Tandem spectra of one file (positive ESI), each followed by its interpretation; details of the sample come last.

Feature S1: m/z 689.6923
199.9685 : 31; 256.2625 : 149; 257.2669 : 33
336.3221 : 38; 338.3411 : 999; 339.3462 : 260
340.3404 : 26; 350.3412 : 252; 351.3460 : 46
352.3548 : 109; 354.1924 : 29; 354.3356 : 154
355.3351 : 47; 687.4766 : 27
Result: Ranked ion formulas (unconfirmed): C45H89N2O2+ (48% of fragment height). It comes off at 9.2 min.

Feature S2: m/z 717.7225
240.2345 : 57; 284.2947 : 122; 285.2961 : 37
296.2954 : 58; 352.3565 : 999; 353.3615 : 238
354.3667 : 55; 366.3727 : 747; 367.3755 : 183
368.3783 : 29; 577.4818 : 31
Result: Ranked ion formulas (unconfirmed): C47H93N2O2+ (50% of fragment height). Under C47H93N2O2+: fragment formulas: 366.3727 C24H48NO+, 352.3565 C23H46NO+, 296.2954 C19H38NO+, 284.2947 C18H38NO+. It comes off at 9.7 min.

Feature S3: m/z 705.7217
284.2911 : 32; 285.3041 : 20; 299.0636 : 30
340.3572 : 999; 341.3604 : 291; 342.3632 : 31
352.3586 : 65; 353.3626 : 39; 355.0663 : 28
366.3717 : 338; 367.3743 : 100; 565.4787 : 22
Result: Ranked ion formulas (unconfirmed): C46H93N2O2+ (38% of fragment height). It comes off at 9.8 min.

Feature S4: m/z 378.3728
184.1695 : 21; 199.9655 : 103; 226.2172 : 22
240.2318 : 33; 278.2851 : 129 "C19H36N+"; 284.2962 : 36
296.2942 : 358 "C19H38NO+ (C6H10 lost)"; 297.2981 : 84; 298.3105 : 999 "C19H40NO+ (C6H8 lost)"
299.3143 : 148; 378.3733 : 587 "precursor"
Result: Tentative composition C25H48NO+. Estimated probability 0.62. It comes off at 9.9 min.
Candidates for C25H47NO [M+H]+, with the chance of each: N-cyclohexyl-N-methyloctadec-9-enamide, CCCCCCCCC=CCCCCCCCC(=O)N(C)C1CCCCC1 13%; other 87%

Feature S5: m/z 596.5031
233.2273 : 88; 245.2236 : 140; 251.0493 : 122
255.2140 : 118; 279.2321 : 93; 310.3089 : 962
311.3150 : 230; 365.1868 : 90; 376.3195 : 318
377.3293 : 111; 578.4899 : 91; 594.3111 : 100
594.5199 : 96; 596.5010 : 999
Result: Ranked ion formulas (unconfirmed): C39H66NO3+ (47% of fragment height). Top candidate: [M+H]+ of C39H65NO3. Under C39H66NO3+: assigned ions: 578.4899 C39H64NO2+, 376.3195 C24H42NO2+, 310.3089 C20H40NO+, 279.2321 C18H31O2+. It comes off at 10.3 min.

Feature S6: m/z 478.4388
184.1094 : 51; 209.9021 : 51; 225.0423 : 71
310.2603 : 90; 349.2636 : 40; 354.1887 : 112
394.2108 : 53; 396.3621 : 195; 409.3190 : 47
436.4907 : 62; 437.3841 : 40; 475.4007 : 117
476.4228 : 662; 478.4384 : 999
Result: Ranked ion formulas (unconfirmed): C34H56N+ (27% of fragment height). It comes off at 10.7 min.

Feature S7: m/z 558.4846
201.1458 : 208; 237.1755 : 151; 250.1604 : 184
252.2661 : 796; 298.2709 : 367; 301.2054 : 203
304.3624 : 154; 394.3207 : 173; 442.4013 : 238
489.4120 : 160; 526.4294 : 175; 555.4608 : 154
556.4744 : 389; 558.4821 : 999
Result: Composition C34H65NNaO3+; not identified further. This ion alone may not settle the call. It comes off at 11.0 min.

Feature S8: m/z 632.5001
300.0685 : 69; 308.2959 : 58 "C20H38NO+"; 325.2133 : 58 "C20H30NaO2+"
332.2904 : 568 "C20H39NNaO+"; 333.2913 : 105; 337.2584 : 54
348.2791 : 79; 364.3589 : 160; 366.2636 : 55
412.3777 : 62 "C25H50NO3+"; 615.4400 : 59; 630.4966 : 121
630.5381 : 113; 632.4988 : 999 "precursor"
Result: Tentative composition C40H67NNaO3+. This ion alone may not settle the call. Estimated probability 0.72. It comes off at 11.1 min.

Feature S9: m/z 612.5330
208.0378 : 58; 215.1451 : 64; 233.2245 : 70
257.2279 : 58; 281.1765 : 117 "C19H23NO+•"; 286.0082 : 62
299.0657 : 92; 310.3099 : 999 "C20H40NO+"; 311.3172 : 242
390.3363 : 127 "C25H44NO2+"; 572.4958 : 68; 595.3940 : 58
609.3456 : 77; 610.5127 : 189
Result: A weak lead: Cer 40:5;O3, C40H71NO4, [M+H-H2O]+. Estimated probability 0.57. It comes off at 11.3 min.

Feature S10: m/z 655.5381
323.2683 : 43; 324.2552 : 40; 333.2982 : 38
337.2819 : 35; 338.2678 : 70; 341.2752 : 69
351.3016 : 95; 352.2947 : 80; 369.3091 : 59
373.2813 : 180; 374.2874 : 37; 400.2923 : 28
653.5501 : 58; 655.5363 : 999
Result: Tentative composition C41H71N2O4+. A better scan would help confirm this. It comes off at 11.3 min.

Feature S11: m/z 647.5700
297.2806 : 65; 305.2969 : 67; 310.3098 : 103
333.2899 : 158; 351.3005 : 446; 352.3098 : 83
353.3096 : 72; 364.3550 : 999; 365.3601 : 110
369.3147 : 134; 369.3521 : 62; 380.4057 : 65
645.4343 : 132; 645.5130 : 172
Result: Tentative composition C40H75N2O4+. A better scan would help confirm this. It comes off at 11.8 min.

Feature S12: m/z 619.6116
224.2367 : 101 "C15H30N+"; 269.1043 : 100; 271.1044 : 151
324.3246 : 110 "C21H42NO+"; 325.3325 : 122; 336.3302 : 127
341.3510 : 999 "C21H45N2O+"; 342.3598 : 215; 364.3577 : 172 "C24H46NO+"
365.3598 : 169; 381.3847 : 950 "C24H49N2O+"; 382.3839 : 129
616.5875 : 137; 619.6073 : 207 "precursor"
Result: Tentative composition C40H79N2O2+. A better scan would help confirm this. Estimated probability 0.70. It comes off at 12.0 min.

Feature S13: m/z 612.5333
285.2173 : 75; 303.2267 : 85; 308.2970 : 172
310.3103 : 999 "C20H40NO+"; 311.3177 : 384; 327.2242 : 109
328.2357 : 105; 330.2708 : 147; 331.2605 : 119
609.3405 : 111; 610.3436 : 143; 610.4924 : 85
610.5583 : 78; 612.5251 : 115
Result: Tentative composition C40H70NO3+. Estimated probability 0.60. It comes off at 12.1 min.

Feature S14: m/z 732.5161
184.0735 : 99 "C5H15NO4P+"; 265.2511 : 116 "C18H33O+"; 308.2902 : 81
327.2483 : 71; 339.2932 : 164 "C24H37N+•"; 355.2822 : 332 "C21H39O4+"
381.2981 : 454 "C23H41O4+"; 382.3071 : 96 "C19H45NO4P+"; 591.4976 : 999 "C37H67O5+"
592.5010 : 453; 593.4961 : 100; 719.5220 : 157
729.5992 : 67; 730.5295 : 94
Result: Tentative composition C39H75NO9P+. Estimated probability 0.80. It comes off at 12.1 min.

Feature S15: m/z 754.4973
184.0738 : 343; 247.2388 : 118; 345.2745 : 192 "C21H38NaO2+"
441.2442 : 163; 591.4987 : 156 "C37H67O5+"; 613.4805 : 419
614.4783 : 172 "C38H64NO5+"; 615.4945 : 203 "C37H68NaO5+"; 711.4526 : 999
712.4656 : 535; 713.4750 : 267; 714.4774 : 163
752.5642 : 107; 754.4941 : 363 "precursor"
Result: Tentative composition C39H74NNaO9P+. This ion alone may not settle the call. Estimated probability 0.77. It comes off at 12.1 min.

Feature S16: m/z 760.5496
184.0737 : 999 "C5H15NO4P+"; 239.0206 : 80; 244.1073 : 81
257.1210 : 95; 265.2502 : 94; 367.2818 : 81
381.2998 : 661 "C23H41O4+"; 382.3115 : 193 "C26H40NO+"; 395.3127 : 94
401.2224 : 87 "C24H34O3P+"; 425.2269 : 140; 575.4980 : 299
577.5076 : 139; 758.5716 : 119
Result: Tentative composition C41H79NO9P+. Estimated probability 0.63. It comes off at 12.2 min.

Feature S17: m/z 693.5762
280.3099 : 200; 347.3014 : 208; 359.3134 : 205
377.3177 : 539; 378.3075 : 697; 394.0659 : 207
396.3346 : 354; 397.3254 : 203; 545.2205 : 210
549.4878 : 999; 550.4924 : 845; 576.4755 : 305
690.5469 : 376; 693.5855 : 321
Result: Ranked ion formulas (unconfirmed): C41H77N2O6+ (58% of fragment height). It comes off at 12.2 min.

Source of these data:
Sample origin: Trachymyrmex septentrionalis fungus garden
MS platform: maXis
Sample: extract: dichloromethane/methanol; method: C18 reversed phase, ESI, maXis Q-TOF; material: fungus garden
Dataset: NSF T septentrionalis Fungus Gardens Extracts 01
